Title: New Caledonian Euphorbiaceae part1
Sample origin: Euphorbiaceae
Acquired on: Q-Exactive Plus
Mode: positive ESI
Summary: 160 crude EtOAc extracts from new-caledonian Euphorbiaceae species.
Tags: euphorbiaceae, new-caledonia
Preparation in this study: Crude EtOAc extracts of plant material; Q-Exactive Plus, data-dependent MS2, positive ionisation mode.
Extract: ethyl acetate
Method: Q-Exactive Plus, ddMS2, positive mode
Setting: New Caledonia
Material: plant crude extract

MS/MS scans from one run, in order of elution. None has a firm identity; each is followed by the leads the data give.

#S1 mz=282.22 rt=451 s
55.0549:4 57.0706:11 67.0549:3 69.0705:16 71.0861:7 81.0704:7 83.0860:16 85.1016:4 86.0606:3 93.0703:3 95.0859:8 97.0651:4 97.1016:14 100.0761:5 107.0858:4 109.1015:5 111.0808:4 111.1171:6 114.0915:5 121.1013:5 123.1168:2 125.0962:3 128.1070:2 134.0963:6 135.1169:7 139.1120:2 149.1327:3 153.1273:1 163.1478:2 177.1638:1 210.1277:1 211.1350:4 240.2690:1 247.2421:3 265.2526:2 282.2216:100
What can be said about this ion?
Fragments with one fitting formula: 163.1478 C12H19+, 149.1327 C11H17+, 134.0963 C9H12N+, 123.1168 C9H15+, 111.1171 C8H15+, 109.1015 C8H13+, 107.0858 C8H11+, 97.1016 C7H13+, 95.0859 C7H11+, 93.0703 C7H9+, 86.0606 C4H8NO+, 85.1016 C6H13+, 83.0860 C6H11+, 81.0704 C6H9+.

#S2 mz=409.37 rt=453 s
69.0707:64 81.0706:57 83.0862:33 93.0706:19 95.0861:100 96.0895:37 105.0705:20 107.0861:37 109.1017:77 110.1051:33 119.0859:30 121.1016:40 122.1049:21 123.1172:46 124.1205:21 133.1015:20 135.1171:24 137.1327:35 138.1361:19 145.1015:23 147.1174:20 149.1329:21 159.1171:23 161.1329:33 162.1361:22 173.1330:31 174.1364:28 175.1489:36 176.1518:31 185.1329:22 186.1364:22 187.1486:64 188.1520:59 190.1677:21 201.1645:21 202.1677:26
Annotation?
Fragments with one fitting formula: 173.1330 C13H17+, 161.1329 C12H17+, 159.1171 C12H15+, 149.1329 C11H17+, 147.1174 C11H15+, 145.1015 C11H13+, 137.1327 C10H17+, 123.1172 C9H15+, 119.0859 C9H11+, 109.1017 C8H13+, 107.0861 C8H11+.

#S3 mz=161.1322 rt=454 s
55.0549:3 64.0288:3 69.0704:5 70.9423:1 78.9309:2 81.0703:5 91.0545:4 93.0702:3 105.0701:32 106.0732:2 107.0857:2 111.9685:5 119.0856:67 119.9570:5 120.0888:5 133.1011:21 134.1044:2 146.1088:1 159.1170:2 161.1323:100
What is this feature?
Fragments with one fitting formula: 119.0856 C9H11+, 105.0701 C8H9+, 91.0545 C7H7+, 81.0703 C6H9+, 69.0704 C5H9+.

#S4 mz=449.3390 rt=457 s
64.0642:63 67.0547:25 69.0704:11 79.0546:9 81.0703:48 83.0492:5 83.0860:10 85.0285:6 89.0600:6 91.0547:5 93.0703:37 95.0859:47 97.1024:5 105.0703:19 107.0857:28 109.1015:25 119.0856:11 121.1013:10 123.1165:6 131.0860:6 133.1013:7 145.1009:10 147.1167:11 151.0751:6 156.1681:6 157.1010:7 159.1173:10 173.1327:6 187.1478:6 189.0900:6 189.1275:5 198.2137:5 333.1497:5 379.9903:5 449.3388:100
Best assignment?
Fragments with one fitting formula: 173.1327 C13H17+, 159.1173 C12H15+, 157.1010 C12H13+, 147.1167 C11H15+, 145.1009 C11H13+, 131.0860 C10H11+, 123.1165 C9H15+, 119.0856 C9H11+, 109.1015 C8H13+, 107.0857 C8H11+, 105.0703 C8H9+, 95.0859 C7H11+, 93.0703 C7H9+, 91.0547 C7H7+, 89.0600 C4H9O2+, 85.0285 C4H5O2+, 83.0860 C6H11+, 83.0492 C5H7O+, 81.0703 C6H9+, 79.0546 C6H7+, 69.0704 C5H9+, 67.0547 C5H7+.

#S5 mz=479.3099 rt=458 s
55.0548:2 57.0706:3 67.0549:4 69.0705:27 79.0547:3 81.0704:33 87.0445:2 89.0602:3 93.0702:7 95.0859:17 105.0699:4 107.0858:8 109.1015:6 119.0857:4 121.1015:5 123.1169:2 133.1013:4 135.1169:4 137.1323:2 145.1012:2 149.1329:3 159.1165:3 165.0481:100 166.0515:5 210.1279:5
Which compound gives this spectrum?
Fragments with one fitting formula: 109.1015 C8H13+, 107.0858 C8H11+, 95.0859 C7H11+, 93.0702 C7H9+, 81.0704 C6H9+.

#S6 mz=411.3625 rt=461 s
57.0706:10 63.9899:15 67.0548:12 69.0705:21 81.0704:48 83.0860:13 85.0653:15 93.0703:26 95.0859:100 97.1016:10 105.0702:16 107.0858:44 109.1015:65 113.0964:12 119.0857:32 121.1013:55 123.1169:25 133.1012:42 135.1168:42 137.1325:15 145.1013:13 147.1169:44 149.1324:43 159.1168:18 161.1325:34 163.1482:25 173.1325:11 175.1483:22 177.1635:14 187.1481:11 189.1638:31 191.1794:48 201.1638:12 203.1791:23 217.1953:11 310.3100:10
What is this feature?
Fragments with one fitting formula: 173.1325 C13H17+, 163.1482 C12H19+, 161.1325 C12H17+, 159.1168 C12H15+, 149.1324 C11H17+, 147.1169 C11H15+, 145.1013 C11H13+, 137.1325 C10H17+, 123.1169 C9H15+, 119.0857 C9H11+, 113.0964 C7H13O+, 109.1015 C8H13+, 107.0858 C8H11+, 105.0702 C8H9+, 97.1016 C7H13+, 95.0859 C7H11+, 93.0703 C7H9+, 85.0653 C5H9O+, 83.0860 C6H11+, 81.0704 C6H9+. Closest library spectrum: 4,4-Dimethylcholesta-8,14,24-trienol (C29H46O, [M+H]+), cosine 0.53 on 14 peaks; too weak to name it.

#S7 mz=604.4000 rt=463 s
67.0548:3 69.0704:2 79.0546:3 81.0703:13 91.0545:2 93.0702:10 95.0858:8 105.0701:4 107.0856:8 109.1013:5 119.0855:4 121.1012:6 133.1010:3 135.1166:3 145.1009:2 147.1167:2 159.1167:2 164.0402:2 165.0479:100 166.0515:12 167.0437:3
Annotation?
Fragments with one fitting formula: 109.1013 C8H13+, 107.0856 C8H11+, 95.0858 C7H11+, 93.0702 C7H9+, 81.0703 C6H9+.

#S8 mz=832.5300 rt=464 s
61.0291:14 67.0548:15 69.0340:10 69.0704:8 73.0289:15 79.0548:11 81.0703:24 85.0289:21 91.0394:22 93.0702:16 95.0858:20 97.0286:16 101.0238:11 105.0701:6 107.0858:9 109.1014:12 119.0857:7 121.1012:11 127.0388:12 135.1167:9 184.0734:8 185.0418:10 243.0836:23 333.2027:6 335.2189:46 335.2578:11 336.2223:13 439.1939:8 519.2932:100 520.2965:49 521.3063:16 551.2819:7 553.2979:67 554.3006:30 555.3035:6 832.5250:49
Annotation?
Fragments with one fitting formula: 127.0388 C6H7O3+, 119.0857 C9H11+, 109.1014 C8H13+, 107.0858 C8H11+, 105.0701 C8H9+, 101.0238 C4H5O3+, 97.0286 C5H5O2+, 95.0858 C7H11+, 93.0702 C7H9+, 91.0394 C3H7O3+, 85.0289 C4H5O2+, 81.0703 C6H9+, 73.0289 C3H5O2+, 69.0704 C5H9+, 67.0548 C5H7+.

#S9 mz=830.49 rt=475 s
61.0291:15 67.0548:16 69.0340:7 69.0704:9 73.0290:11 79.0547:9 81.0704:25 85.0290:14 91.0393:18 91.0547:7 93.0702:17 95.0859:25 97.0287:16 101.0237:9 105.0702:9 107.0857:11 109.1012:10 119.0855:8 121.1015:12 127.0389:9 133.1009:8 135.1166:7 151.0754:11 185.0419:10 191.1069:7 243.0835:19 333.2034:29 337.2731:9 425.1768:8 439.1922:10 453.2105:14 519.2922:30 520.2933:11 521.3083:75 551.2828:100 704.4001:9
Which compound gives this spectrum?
Fragments with one fitting formula: 127.0389 C6H7O3+, 119.0855 C9H11+, 109.1012 C8H13+, 107.0857 C8H11+, 105.0702 C8H9+, 101.0237 C4H5O3+, 97.0287 C5H5O2+, 95.0859 C7H11+, 93.0702 C7H9+, 91.0547 C7H7+, 91.0393 C3H7O3+, 81.0704 C6H9+, 79.0547 C6H7+, 73.0290 C3H5O2+, 69.0704 C5H9+, 69.0340 C4H5O+.

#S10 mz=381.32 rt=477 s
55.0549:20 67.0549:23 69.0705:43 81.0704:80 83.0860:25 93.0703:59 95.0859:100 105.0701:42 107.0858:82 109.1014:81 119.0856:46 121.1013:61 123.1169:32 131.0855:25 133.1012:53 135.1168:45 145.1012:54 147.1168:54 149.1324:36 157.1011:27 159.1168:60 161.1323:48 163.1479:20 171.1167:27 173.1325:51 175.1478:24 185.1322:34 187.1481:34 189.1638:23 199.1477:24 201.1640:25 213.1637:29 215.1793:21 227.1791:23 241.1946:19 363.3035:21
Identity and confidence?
Fragments with one fitting formula: 173.1325 C13H17+, 171.1167 C13H15+, 163.1479 C12H19+, 161.1323 C12H17+, 159.1168 C12H15+, 157.1011 C12H13+, 149.1324 C11H17+, 147.1168 C11H15+, 145.1012 C11H13+, 131.0855 C10H11+, 123.1169 C9H15+, 119.0856 C9H11+, 109.1014 C8H13+, 107.0858 C8H11+, 105.0701 C8H9+, 95.0859 C7H11+, 93.0703 C7H9+, 83.0860 C6H11+, 81.0704 C6H9+.

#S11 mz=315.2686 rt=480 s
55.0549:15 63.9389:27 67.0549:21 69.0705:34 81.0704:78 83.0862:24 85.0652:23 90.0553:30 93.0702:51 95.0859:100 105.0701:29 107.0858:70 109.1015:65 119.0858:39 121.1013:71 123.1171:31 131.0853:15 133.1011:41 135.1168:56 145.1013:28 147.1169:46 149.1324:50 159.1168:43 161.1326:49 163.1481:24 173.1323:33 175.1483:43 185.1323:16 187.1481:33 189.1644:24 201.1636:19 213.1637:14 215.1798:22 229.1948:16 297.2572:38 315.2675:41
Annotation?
Fragments with one fitting formula: 173.1323 C13H17+, 163.1481 C12H19+, 161.1326 C12H17+, 159.1168 C12H15+, 149.1324 C11H17+, 147.1169 C11H15+, 145.1013 C11H13+, 131.0853 C10H11+, 123.1171 C9H15+, 119.0858 C9H11+, 109.1015 C8H13+, 107.0858 C8H11+, 105.0701 C8H9+, 95.0859 C7H11+, 93.0702 C7H9+, 90.0553 C3H8NO2+, 85.0652 C5H9O+, 81.0704 C6H9+.

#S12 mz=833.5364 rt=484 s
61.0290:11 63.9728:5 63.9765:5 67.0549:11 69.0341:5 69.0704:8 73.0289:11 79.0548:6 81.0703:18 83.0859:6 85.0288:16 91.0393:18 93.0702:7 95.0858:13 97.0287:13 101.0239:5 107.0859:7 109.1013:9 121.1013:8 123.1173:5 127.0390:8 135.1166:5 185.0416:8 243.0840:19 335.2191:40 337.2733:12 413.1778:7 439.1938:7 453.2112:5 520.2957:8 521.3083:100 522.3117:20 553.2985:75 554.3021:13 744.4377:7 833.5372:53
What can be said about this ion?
Fragments with one fitting formula: 127.0390 C6H7O3+, 109.1013 C8H13+, 107.0859 C8H11+, 97.0287 C5H5O2+, 95.0858 C7H11+, 93.0702 C7H9+, 91.0393 C3H7O3+, 85.0288 C4H5O2+, 83.0859 C6H11+, 81.0703 C6H9+, 79.0548 C6H7+, 73.0289 C3H5O2+, 69.0704 C5H9+.

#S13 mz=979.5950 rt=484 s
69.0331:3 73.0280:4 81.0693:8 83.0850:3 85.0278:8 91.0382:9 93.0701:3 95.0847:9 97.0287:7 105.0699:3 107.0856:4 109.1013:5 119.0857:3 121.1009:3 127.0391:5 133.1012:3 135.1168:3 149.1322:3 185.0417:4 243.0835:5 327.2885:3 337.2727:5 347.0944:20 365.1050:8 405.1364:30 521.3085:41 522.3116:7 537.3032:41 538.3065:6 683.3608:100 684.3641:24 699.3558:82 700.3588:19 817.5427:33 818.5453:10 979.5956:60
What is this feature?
Fragments with one fitting formula: 109.1013 C8H13+, 97.0287 C5H5O2+.

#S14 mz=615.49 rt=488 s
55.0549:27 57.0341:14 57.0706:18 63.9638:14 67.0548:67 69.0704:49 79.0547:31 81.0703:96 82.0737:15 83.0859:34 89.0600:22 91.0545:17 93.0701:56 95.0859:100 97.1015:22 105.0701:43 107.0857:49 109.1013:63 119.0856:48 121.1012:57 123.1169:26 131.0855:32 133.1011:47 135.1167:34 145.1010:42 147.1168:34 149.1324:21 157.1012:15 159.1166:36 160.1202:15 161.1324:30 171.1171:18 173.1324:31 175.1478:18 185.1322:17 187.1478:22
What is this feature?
Fragments with one fitting formula: 173.1324 C13H17+, 171.1171 C13H15+, 161.1324 C12H17+, 159.1166 C12H15+, 157.1012 C12H13+, 149.1324 C11H17+, 147.1168 C11H15+, 145.1010 C11H13+, 131.0855 C10H11+, 123.1169 C9H15+, 119.0856 C9H11+, 109.1013 C8H13+, 107.0857 C8H11+, 105.0701 C8H9+, 97.1015 C7H13+, 95.0859 C7H11+, 93.0701 C7H9+, 91.0545 C7H7+, 89.0600 C4H9O2+, 83.0859 C6H11+, 81.0703 C6H9+, 79.0547 C6H7+.

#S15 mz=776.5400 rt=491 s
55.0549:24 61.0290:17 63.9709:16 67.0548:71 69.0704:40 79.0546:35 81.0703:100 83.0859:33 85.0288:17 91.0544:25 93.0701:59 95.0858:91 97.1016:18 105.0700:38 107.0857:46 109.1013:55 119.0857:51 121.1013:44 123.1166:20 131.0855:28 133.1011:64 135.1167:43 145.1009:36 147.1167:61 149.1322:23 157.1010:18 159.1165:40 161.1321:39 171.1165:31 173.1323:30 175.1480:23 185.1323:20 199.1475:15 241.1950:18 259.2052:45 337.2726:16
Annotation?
Fragments with one fitting formula: 173.1323 C13H17+, 171.1165 C13H15+, 157.1010 C12H13+, 149.1322 C11H17+, 147.1167 C11H15+, 145.1009 C11H13+, 131.0855 C10H11+, 123.1166 C9H15+, 119.0857 C9H11+, 109.1013 C8H13+, 107.0857 C8H11+, 105.0700 C8H9+, 97.1016 C7H13+, 95.0858 C7H11+, 93.0701 C7H9+, 91.0544 C7H7+, 85.0288 C4H5O2+, 83.0859 C6H11+, 81.0703 C6H9+, 79.0546 C6H7+, 67.0548 C5H7+.
